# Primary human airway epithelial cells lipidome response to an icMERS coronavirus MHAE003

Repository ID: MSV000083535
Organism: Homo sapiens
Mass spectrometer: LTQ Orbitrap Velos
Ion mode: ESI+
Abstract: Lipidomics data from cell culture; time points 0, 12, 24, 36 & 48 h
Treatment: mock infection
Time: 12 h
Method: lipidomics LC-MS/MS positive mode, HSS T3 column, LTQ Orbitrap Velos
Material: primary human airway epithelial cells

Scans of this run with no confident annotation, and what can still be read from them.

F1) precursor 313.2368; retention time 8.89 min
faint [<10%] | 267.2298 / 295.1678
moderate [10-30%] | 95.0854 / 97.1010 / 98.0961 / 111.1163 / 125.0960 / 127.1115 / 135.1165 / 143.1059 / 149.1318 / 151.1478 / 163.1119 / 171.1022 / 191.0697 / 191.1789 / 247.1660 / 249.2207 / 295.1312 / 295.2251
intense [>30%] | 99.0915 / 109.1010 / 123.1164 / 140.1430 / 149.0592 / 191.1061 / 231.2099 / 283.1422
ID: Best ion formula, uncertain: C18H33O4+. The call may need more than this one scan.

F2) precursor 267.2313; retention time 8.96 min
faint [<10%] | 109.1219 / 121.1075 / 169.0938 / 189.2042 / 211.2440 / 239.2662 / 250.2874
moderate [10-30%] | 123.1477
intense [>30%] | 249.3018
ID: Composition C17H31O2+; not identified further. This scan alone may not settle the call. Much of the strong signal is not assigned to this ion.

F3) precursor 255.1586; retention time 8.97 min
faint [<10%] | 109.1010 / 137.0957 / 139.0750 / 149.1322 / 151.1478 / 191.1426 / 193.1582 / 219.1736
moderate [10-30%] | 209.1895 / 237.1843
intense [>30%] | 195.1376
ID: Likely formula C14H22O4 ([M+H]+, ion C14H23O4+). This scan alone may not settle the call. Confidence 0.83.
Peak formulas, by exact mass: 109.1010: C8H13+; 137.0957: C9H13O+; 139.0750: C8H11O2+; 149.1322: C11H17+; 151.1478: C11H19+; 191.1426: C13H19O+ (CH2O2 + H2O lost); 193.1582: C13H21O+ (CH2O3 lost); 195.1376: C12H19O2+ (C2H4O2 lost)

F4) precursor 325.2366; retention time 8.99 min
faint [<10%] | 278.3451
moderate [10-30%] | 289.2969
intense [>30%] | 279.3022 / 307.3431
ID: Composition C19H33O4+; not identified further. This scan alone may not settle the call. Much of the strong signal is not assigned to this ion.

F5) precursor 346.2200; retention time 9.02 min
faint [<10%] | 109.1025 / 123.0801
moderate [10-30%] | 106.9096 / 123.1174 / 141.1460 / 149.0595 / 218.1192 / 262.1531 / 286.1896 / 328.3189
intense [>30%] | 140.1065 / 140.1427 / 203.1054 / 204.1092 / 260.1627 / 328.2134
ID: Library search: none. No formula scored well. Fragments with one fitting formula: 140.1427 C9H18N+, 123.1174 C9H15+.

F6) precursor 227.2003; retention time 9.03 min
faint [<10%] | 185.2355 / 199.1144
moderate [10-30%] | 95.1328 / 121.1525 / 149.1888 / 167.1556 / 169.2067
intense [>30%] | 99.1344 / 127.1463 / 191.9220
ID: Composition C14H27O2+; not identified further. This scan alone may not settle the call. Much of the strong signal is not assigned to this ion.

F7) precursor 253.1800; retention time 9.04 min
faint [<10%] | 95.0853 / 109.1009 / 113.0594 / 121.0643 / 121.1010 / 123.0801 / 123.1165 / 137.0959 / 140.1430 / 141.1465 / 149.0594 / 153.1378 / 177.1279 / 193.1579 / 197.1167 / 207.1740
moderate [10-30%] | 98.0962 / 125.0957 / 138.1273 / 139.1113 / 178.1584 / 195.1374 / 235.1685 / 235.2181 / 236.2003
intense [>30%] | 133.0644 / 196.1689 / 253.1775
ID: Best ion formula, uncertain: C15H25O3+. The call may need more than this one scan. Confidence 0.58.
Peak formulas, by exact mass: 95.0853: C7H11+; 109.1009: C8H13+; 113.0594: C6H9O2+; 121.0643: C8H9O+; 121.1010: C9H13+; 123.0801: C8H11O+; 123.1165: C9H15+; 125.0957: C8H13O+; 133.0644: C9H9O+; 137.0959: C9H13O+; 139.1113: C9H15O+; 177.1279: C12H17O+ (C3H8O2 lost); 193.1579: C13H21O+ (C2H4O2 lost); 195.1374: C12H19O2+ (C3H6O lost); 197.1167: C11H17O3+ (C4H8 lost); 207.1740: C14H23O+ (CH2O2 lost); 235.1685: C15H23O2+ (H2O lost); 253.1775: C15H25O3+ (precursor)

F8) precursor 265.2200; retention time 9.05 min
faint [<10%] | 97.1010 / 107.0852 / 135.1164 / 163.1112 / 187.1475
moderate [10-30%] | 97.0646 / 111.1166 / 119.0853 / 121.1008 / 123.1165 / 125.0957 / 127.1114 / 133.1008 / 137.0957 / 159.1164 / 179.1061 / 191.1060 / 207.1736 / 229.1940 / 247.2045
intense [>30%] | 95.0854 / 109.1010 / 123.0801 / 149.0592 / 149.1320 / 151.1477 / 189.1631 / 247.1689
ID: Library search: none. No formula scored well.

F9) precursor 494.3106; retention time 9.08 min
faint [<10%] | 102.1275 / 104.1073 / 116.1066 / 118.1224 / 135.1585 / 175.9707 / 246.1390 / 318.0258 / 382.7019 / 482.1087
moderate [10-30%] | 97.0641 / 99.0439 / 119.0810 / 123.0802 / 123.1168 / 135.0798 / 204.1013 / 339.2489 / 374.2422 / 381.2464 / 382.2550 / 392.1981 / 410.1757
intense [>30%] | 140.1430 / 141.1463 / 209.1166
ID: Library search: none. No formula scored well. Fragments with one fitting formula: 140.1430 C9H18N+, 123.1168 C9H15+, 119.0810 C4H11N2O2+, 118.1224 C6H16NO+, 104.1073 C5H14NO+, 102.1275 C6H16N+.

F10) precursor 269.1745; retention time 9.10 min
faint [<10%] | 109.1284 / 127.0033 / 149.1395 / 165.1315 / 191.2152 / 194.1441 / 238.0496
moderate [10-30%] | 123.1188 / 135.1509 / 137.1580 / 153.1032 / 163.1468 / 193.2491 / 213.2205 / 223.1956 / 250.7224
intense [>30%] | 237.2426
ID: Composition C15H25O4+; not identified further. This scan alone may not settle the call. Much of the strong signal is not assigned to this ion.

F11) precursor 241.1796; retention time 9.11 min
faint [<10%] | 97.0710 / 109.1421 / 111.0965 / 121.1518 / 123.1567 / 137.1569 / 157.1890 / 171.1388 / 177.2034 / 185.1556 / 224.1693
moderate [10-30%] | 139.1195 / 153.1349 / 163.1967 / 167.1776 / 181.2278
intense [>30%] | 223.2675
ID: Composition C14H25O3+; not identified further. This scan alone may not settle the call. Much of the strong signal is not assigned to this ion.

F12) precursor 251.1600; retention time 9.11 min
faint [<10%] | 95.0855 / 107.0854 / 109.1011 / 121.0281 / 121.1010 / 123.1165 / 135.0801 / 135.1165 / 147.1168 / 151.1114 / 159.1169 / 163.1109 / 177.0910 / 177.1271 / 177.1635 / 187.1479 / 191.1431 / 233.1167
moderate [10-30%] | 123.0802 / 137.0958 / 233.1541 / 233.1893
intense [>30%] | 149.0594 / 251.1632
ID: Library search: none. No formula scored well. Fragments with one fitting formula: 123.1165 C9H15+, 109.1011 C8H13+.

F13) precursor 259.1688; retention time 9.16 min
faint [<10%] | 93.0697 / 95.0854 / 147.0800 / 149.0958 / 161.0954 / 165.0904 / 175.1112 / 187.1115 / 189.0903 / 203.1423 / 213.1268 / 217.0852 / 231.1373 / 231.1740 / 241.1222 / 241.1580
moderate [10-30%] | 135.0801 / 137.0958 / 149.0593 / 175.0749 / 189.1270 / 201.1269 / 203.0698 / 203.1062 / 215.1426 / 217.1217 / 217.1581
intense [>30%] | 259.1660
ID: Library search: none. No formula scored well. Neutral losses: H2O to 241.1580, C2H2O to 217.1581, C3H6 to 217.1217, C4H8 to 203.1062. Fragments with one fitting formula: 95.0854 C7H11+, 93.0697 C7H9+.

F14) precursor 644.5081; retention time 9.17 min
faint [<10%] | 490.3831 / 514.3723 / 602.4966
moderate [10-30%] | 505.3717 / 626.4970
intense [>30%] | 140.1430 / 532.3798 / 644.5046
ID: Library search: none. No formula scored well. Neutral losses: H2O to 626.4970. Fragments with one fitting formula: 140.1430 C9H18N+.

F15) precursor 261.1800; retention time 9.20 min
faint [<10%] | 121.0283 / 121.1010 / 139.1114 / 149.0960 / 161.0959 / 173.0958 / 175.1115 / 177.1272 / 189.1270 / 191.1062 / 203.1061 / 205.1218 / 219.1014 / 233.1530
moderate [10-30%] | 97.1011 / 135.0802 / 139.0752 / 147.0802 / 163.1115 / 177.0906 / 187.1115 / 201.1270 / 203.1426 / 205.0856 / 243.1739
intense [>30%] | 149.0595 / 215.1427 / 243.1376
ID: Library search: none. No formula scored well. Fragments with one fitting formula: 97.1011 C7H13+.
